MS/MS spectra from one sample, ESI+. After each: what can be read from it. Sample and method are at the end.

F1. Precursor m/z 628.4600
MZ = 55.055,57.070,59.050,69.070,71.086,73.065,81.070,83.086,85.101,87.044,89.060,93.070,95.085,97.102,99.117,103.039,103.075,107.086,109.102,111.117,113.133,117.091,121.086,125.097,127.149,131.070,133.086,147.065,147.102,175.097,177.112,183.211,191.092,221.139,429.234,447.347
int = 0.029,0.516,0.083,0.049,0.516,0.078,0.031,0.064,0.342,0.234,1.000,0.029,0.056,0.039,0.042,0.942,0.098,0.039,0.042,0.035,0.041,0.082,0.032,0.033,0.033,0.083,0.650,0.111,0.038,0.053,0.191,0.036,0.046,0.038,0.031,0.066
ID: [M+NH4]+ of C31H62O11; a weak lead is CCCCCCCCCCCCCOCCOCCOCCOCCOCCOCCOCCOCCOCC(=O)O or something close to it. Class: Carboxylic acids and derivatives. (p = 0.57). tR 302 s.
Fragment ions: 191.092 C8H15O5+; 177.112 C8H17O4+; 175.097 C8H15O4+; 147.065 C6H11O4+; 133.086 C6H13O3+; 131.070 C6H11O3+; 117.091 C6H13O2+; 113.133 C8H17+; 109.102 C8H13+; 103.075 C5H11O2+; 103.039 C4H7O3+; 99.117 C7H15+; 95.085 C7H11+; 89.060 C4H9O2+; 87.044 C4H7O2+; 85.101 C6H13+; 83.086 C6H11+; 73.065 C4H9O+; 71.086 C5H11+; 69.070 C5H9+; 59.050 C3H7O+; 57.070 C4H9+
Chance of each structure for C31H62O11 [M+NH4]+: 0.57 CCCCCCCCCCCCCOCCOCCOCCOCCOCCOCCOCCOCCOCC(=O)O; 0.43 not listed

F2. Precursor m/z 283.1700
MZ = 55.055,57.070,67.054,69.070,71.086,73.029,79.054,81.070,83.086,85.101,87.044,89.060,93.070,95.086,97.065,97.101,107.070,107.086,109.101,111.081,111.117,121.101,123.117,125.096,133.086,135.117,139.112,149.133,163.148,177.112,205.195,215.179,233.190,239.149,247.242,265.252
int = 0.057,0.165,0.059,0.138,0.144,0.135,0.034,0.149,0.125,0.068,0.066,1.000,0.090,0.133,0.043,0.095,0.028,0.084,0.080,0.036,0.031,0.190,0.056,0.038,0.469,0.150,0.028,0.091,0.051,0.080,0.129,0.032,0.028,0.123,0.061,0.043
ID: By mass alone: 163.148 C12H19+, 149.133 C11H17+, 135.117 C10H15+, 123.117 C9H15+, 121.101 C9H13+, 109.101 C8H13+, 107.086 C8H11+, 97.101 C7H13+, 95.086 C7H11+, 93.070 C7H9+, 89.060 C4H9O2+, 87.044 C4H7O2+, 85.101 C6H13+, 83.086 C6H11+, 81.070 C6H9+, 73.029 C3H5O2+, 71.086 C5H11+, 69.070 C5H9+, 67.054 C5H7+, 57.070 C4H9+, 55.055 C4H7+. Possible markers: 89.060 (polyethylene glycol unit). tR 304 s.

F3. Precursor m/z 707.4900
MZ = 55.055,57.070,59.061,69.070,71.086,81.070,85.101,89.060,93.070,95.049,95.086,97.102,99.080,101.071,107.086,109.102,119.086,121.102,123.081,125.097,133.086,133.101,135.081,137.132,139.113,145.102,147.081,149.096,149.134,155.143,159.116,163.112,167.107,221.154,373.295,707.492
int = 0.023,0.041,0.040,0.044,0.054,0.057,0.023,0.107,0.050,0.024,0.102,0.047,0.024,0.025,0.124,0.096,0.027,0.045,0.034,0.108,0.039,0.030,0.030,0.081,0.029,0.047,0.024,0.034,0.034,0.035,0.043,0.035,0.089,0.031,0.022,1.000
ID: Tentative composition C35H72NaO12+. This ion alone may not settle the call. (p = 0.65). tR 304 s.
Fragment ions: 707.492 C35H72NaO12+ precursor; 373.295 C21H41O5+; 221.154 C14H21O2+; 167.107 C10H15O2+; 163.112 C11H15O+; 159.116 C12H15+; 155.143 C10H19O+; 149.096 C10H13O+; 147.081 C10H11O+; 145.102 C11H13+; 137.132 C10H17+; 135.081 C9H11O+; 133.101 C10H13+; 133.086 C6H13O3+; 125.097 C8H13O+; 123.081 C8H11O+; 121.102 C9H13+; 119.086 C9H11+; 109.102 C8H13+; 107.086 C8H11+; 99.080 C6H11O+; 97.102 C7H13+; 95.086 C7H11+; 95.049 C6H7O+; 93.070 C7H9+; 89.060 C4H9O2+; 85.101 C6H13+; 81.070 C6H9+; 71.086 C5H11+; 69.070 C5H9+; 57.070 C4H9+; 55.055 C4H7+

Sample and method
Source given for the study: environmental samples
Mass spectrometer: Q Exactive
Study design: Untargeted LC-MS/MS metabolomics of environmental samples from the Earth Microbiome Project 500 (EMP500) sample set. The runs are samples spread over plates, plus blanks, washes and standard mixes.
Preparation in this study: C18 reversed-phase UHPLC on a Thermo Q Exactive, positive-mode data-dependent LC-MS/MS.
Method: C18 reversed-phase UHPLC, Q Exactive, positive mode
Title: EMP 500 Metabolomics
Tags: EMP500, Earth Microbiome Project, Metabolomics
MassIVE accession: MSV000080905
